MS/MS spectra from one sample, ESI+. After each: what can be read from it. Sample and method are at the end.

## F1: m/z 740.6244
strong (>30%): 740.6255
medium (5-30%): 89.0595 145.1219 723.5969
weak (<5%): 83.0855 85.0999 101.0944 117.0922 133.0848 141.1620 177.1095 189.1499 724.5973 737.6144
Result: Neutral losses: NH3 to 723.5969. Low-mass fragments fit 145.1219 C8H17O2+, 89.0595 C4H9O2+, 83.0855 C6H11+. RT = 538 s

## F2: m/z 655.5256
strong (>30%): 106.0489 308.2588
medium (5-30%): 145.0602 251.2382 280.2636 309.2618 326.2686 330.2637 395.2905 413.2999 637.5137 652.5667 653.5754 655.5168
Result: Likely formula C37H70N2O7 ([M+H]+, ion C37H71N2O7+). RT = 542 s.
Peak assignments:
  655.5168: precursor
  637.5137: C37H69N2O6+
  413.2999: C22H41N2O5+
  395.2905: C22H39N2O4+
  330.2637: C18H36NO4+
  326.2686: C19H36NO3+
  280.2636: C18H34NO+
  145.0602: C5H9N2O3+
  106.0489: C3H8NO3+
Ranked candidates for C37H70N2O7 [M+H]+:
  CC(C)CCCCCCCCCCCC(=O)OC(CCCCCCCCCCCC(C)C)CC(=O)NCC(=O)NC(CO)C(=O)O 0.45
  NAGlySer 15:0/17:0, CCCCCCCCCCCCCCC(=O)OC(CCCCCCCC)CCCCCCCC(=O)NCC(=O)NC(CO)C(=O)O 0.07
  something else 0.48

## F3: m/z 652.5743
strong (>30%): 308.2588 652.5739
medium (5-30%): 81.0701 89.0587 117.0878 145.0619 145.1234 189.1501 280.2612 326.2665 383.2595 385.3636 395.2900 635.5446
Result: Neutral losses: NH3 to 635.5446. Low-mass fragments fit 81.0701 C6H9+. RT = 545 s

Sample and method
Organism or sample type: Homo sapiens
Acquired on: maXis
Preparation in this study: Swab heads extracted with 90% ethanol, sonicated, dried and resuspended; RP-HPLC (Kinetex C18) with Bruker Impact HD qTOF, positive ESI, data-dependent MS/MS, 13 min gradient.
Method: RP C18 LC-MS/MS positive, maXis qTOF
Extract: 90% ethanol
Material: feces (swab extract)
Title: AMG 500 antibiotics 09222016
